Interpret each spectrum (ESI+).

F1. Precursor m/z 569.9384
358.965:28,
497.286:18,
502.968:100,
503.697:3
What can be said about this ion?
Reads as inorganic or metal-containing ion. Elutes at 384 s.

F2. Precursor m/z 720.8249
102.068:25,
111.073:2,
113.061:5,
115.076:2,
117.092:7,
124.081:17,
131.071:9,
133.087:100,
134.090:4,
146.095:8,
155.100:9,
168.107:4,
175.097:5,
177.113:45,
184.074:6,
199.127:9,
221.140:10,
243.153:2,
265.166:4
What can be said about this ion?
Low-mass fragments fit 133.087 C6H13O3+, 131.071 C6H11O3+, 117.092 C6H13O2+. Elutes at 393 s.

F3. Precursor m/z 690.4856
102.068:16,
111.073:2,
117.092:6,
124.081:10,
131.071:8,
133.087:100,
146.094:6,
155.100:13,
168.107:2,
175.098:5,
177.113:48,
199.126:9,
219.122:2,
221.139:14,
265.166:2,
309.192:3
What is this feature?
Low-mass fragments fit 133.087 C6H13O3+, 131.071 C6H11O3+, 117.092 C6H13O2+. Elutes at 397 s.

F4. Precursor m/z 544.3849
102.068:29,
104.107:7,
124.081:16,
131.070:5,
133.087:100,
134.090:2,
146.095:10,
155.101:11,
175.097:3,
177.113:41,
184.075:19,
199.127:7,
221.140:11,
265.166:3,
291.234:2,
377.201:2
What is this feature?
Low-mass fragments fit 133.087 C6H13O3+, 104.107 C5H14NO+. Formula candidates: C27H55NNaO8+ (score 0.19, explains 67%). Elutes at 419 s.

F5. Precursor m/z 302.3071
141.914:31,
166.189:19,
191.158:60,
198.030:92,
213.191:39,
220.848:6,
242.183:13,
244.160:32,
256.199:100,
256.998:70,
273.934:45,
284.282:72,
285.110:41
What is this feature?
The ion is C18H40NO2+. Some main peaks are unassigned, so the spectrum may be mixed. Elutes at 814 s.

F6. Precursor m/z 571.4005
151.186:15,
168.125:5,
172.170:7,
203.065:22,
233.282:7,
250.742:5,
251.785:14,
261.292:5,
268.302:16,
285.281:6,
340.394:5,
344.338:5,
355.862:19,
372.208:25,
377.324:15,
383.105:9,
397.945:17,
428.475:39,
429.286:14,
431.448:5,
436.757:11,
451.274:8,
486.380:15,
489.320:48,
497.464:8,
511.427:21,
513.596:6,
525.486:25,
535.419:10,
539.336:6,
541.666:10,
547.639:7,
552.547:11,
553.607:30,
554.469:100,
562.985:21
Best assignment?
Low-mass fragments fit 172.170 C10H22NO+, 168.125 C7H14N5+. Elutes at 834 s.

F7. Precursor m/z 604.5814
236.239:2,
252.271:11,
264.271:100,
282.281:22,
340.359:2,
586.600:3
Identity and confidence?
Formula candidates: C41H75NNa+ (score 0.51, explains 57%); C38H74N3O2+ (score 0.26, explains 79%). Top candidate: [M+Na]+ of C41H75N. If C41H75NNa+: fragment formulas: 264.271 C18H34N+, 252.271 C17H34N+. Elutes at 1377 s.

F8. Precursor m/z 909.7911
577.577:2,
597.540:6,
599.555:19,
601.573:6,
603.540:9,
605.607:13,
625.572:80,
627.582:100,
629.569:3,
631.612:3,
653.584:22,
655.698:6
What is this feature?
The ion is C57H106NaO6+. This scan alone may not settle the call. Elutes at 1728 s.

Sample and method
Organism: Homo sapiens
MS platform: LTQ Orbitrap Velos
Run details: time: 48 h; strain: HEK293T; material: cells; treatment: viral protein NSP10 plasmid
Project: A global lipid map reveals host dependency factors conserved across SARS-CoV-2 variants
